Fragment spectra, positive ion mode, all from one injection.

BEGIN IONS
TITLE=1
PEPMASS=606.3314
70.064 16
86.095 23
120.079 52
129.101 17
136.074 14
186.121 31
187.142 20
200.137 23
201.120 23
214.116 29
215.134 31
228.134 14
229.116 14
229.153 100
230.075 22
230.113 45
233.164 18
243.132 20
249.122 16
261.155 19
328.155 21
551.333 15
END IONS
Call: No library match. No confident formula. Fragments with one fitting formula: 86.095 C5H12N+, 70.064 C4H8N+. Often a marker: 86.095 (leucine or isoleucine immonium), 70.064 (proline immonium); isomers are possible. It comes off at 3.6 min.

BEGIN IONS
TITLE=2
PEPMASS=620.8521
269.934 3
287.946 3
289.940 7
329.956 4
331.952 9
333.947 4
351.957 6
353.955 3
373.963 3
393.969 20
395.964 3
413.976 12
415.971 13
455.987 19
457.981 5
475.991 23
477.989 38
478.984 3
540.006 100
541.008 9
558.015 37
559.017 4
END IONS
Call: Reads as inorganic or metal-containing ion. (p = 0.80). It comes off at 4.0 min.

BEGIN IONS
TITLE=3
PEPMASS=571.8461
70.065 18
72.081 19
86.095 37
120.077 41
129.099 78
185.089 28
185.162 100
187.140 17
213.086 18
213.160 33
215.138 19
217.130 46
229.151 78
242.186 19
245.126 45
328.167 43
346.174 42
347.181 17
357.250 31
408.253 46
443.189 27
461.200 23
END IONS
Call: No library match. No confident formula. Fragments with one fitting formula: 86.095 C5H12N+, 72.081 C4H10N+, 70.065 C4H8N+. Often a marker: 86.095 (leucine or isoleucine immonium), 70.065 (proline immonium); isomers are possible. It comes off at 4.1 min.

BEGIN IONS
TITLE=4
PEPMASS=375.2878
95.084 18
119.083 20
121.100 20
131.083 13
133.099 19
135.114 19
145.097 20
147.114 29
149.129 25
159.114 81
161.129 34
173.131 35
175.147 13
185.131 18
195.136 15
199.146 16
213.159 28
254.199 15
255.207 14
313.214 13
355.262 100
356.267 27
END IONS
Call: The ion is C24H39O3+. Class: Steroids and steroid derivatives. (p = 0.99). It comes off at 4.8 min.
Peaks: 95.084 = C7H11+; 119.083 = C9H11+; 121.100 = C9H13+; 131.083 = C10H11+; 133.099 = C10H13+; 159.114 = C12H15+; 173.131 = C13H17+; 175.147 = C13H19+; 185.131 = C14H17+; 195.136 = C12H19O2+; 199.146 = C15H19+; 255.207 = C19H27+; 313.214 = C21H29O2+ loss of C3H10O

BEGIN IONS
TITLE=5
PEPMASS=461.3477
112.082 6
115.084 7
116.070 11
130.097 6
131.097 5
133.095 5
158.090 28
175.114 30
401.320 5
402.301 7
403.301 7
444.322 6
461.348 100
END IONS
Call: The ion is C26H45N4O3+. Class: Carboxylic acids and derivatives. (p = 1.00). It comes off at 6.2 min.
Peaks: 115.084 = C5H11N2O+; 116.070 = C5H10NO2+; 130.097 = C5H12N3O+; 133.095 = C5H13N2O2+; 158.090 = C6H12N3O2+; 403.301 = C23H39N4O2+ loss of C3H6O; 444.322 = C26H42N3O3+ loss of NH3; 461.348 = precursor

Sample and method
Species: Mus musculus
Mass spectrometer: impact
Preparation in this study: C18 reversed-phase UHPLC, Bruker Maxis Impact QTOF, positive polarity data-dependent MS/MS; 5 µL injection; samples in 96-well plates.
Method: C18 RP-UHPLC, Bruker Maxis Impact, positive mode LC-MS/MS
